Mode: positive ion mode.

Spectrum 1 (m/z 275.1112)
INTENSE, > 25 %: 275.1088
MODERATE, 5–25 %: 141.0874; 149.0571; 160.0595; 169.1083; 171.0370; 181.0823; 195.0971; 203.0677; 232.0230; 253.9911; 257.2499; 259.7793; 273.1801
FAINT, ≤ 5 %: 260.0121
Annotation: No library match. Formula candidates: C11H14F3N4O+ (56% of fragment height). Observed at 125 s.

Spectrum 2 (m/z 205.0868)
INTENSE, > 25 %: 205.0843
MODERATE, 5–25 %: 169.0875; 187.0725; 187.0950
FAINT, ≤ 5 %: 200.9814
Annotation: Best ion formula, uncertain: C12H13O3+. This ion alone may not settle the call. Observed at 128 s.

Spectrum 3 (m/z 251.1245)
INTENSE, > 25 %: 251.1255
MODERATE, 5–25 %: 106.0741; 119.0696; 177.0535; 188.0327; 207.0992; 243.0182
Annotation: Best ion formula, uncertain: C12H20NaO4+. (p = 0.51). Observed at 135 s.
Peak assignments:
  119.0696 C5H11O3+ loss of C7H9NaO
  207.0992 C10H16NaO3+ loss of C2H4O
  251.1255 C12H20NaO4+ (precursor)

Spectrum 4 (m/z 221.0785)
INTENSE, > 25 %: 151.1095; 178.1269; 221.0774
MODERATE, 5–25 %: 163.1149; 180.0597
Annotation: Best ion formula, uncertain: C10H14NaO4+. Observed at 146 s.

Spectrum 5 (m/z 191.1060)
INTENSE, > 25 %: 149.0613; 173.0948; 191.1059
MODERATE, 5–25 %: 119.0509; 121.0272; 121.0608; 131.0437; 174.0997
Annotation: Ion formula C12H15O2+; adduct and structure open. A better scan would help confirm this. Observed at 163 s.

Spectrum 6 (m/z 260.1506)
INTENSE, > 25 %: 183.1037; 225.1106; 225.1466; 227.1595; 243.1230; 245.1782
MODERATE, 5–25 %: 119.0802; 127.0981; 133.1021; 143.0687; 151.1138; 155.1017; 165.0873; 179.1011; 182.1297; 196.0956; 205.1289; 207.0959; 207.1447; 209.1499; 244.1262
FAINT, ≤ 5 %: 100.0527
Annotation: Best ion formula, uncertain: C12H22NO5+. A better scan would help confirm this. Observed at 177 s.

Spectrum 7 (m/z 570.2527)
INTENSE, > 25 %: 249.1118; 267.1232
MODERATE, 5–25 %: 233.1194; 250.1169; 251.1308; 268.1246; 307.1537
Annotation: C27H40NO12+; most likely C27H36O12 as [M+NH4]+. No structure assigned. Class: Lignan glycosides. (p = 0.93). Observed at 181 s.
Peak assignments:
  249.1118 C14H17O4+
  251.1308 C17H17NO+•
  267.1232 C14H19O5+
  307.1537 C17H23O5+
Chance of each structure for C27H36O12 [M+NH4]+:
  0.30 Lyoniside, COc1cc(C2c3c(cc(OC)c(O)c3OC)CC(CO)C2COC2OCC(O)C(O)C2O)cc(OC)c1O
  0.70 none of these

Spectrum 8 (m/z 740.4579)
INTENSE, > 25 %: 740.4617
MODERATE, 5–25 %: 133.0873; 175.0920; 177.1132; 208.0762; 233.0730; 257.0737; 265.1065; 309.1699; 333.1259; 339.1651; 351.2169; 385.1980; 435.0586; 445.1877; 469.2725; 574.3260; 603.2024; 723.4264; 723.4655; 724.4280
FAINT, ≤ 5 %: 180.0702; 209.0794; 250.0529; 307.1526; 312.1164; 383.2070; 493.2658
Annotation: Best ion formula, uncertain: C32H70NO17+. A better scan would help confirm this. Observed at 197 s.

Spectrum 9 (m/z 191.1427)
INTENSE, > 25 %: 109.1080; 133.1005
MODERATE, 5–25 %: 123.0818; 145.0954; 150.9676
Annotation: C13H19O+; most likely C13H18O as [M+H]+. No structure assigned. (p = 0.86). Observed at 222 s.
Peak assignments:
  133.1005 C10H13+ loss of C3H6O
Chance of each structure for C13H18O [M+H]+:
  0.42 3-(4-Isopropylphenyl)isobutyraldehyde, CC(C=O)Cc1ccc(C(C)C)cc1
  0.58 none of these

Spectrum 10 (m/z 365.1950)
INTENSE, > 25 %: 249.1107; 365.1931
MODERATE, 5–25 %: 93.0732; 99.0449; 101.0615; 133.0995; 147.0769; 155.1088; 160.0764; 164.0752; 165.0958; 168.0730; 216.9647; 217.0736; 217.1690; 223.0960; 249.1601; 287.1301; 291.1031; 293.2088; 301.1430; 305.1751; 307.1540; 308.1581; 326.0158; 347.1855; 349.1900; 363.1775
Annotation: Best ion formula, uncertain: C20H29O6+. Observed at 225 s.

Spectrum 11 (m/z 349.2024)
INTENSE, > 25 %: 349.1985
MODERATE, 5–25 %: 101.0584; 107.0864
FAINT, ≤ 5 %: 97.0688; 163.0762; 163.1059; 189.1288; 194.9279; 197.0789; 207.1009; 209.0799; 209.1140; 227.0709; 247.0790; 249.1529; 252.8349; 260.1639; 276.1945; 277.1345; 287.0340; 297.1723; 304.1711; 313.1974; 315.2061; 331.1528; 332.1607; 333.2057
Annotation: Best ion formula, uncertain: C20H29O5+. A better scan would help confirm this. Observed at 248 s.

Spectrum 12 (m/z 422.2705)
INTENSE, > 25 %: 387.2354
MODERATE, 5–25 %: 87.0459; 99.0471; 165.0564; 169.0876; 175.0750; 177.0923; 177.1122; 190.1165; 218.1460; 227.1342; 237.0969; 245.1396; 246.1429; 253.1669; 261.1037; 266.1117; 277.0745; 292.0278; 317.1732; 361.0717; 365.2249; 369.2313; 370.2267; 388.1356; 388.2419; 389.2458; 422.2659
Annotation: Best ion formula, uncertain: C21H38F2NO5+. A better scan would help confirm this. (p = 0.69). Observed at 258 s.
Peak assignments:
  165.0564 C6H10FO4+
  169.0876 C6H14FO4+
  177.0923 C8H14FO3+
  245.1396 C12H21O5+ loss of C9H17F2N
  317.1732 C16H26FO5+ loss of C5H12FN
  387.2354 C21H33F2O4+ loss of H2O + NH3
  388.2419 C21H34F2O4+•
  422.2659 C21H38F2NO5+ (precursor)
Chance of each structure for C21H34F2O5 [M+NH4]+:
  0.31 cobiprostone, CCC(C)CC(F)(F)C1(O)CCC2C(CC(=O)C2CCCCCCC(=O)O)O1
  0.69 none of these

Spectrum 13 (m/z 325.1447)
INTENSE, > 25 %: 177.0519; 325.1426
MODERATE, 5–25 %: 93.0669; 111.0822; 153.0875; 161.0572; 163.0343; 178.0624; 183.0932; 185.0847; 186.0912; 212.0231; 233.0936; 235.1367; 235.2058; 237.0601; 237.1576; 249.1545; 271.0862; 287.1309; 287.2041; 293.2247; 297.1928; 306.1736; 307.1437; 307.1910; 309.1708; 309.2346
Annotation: Best ion formula, uncertain: C20H21O4+. A better scan would help confirm this. Observed at 275 s.

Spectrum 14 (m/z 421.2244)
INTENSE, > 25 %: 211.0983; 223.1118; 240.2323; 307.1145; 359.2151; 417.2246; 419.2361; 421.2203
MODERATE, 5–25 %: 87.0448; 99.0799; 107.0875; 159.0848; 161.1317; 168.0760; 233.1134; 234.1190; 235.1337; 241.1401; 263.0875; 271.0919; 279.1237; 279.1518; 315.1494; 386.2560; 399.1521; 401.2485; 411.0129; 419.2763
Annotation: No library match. No formula scored well. By mass alone: 87.0448 C4H7O2+. Observed at 282 s.

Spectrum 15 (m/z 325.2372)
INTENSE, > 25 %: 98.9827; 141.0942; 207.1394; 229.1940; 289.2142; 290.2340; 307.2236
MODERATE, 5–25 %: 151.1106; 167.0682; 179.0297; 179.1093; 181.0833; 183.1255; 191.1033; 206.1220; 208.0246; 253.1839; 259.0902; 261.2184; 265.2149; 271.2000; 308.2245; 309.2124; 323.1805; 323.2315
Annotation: C19H33O4+; most likely C19H32O4 as [M+H]+. No structure assigned. Much of the strong signal is not assigned to this ion. Observed at 300 s.

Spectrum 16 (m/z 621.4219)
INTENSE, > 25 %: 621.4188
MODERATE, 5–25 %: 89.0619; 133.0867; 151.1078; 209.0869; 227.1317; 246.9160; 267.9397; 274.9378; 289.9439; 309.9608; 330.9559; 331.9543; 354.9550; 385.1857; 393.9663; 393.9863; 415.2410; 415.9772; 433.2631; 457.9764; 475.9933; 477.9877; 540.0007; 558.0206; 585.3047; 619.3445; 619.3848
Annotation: Best ion formula, uncertain: C30H62NaO11+. This ion alone may not settle the call. Observed at 305 s.

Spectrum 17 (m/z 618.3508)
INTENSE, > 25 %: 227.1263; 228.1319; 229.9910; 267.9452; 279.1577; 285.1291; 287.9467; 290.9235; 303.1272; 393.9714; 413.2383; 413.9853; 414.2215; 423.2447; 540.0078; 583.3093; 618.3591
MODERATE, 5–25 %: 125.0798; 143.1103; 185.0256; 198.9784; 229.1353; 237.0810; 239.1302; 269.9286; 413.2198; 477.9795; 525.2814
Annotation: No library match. No formula scored well. Observed at 312 s.

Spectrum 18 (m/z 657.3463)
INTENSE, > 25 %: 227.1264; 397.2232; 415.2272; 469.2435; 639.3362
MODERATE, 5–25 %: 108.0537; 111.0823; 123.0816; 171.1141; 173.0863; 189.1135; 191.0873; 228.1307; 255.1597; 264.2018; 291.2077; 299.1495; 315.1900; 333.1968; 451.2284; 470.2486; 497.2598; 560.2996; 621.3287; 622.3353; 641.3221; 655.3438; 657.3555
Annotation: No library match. No formula scored well. Precursor loses H2O to 639.3362, 2 H2O to 621.3287. Observed at 327 s.

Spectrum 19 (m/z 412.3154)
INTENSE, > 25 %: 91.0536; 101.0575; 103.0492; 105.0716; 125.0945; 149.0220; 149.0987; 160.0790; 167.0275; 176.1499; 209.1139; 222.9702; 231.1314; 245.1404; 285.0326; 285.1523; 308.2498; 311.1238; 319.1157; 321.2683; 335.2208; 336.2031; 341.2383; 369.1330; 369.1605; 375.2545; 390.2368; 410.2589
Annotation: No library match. No formula scored well. By mass alone: 103.0492 C3H7N2O2+, 91.0536 C7H7+. Observed at 343 s.

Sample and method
Species: Homo sapiens
MS platform: maXis
Preparation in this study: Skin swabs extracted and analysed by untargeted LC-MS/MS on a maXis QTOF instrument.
Material: skin swab
Clinical group: healthy
Study: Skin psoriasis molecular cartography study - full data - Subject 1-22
Keywords: Skin, Psoriasis
Repository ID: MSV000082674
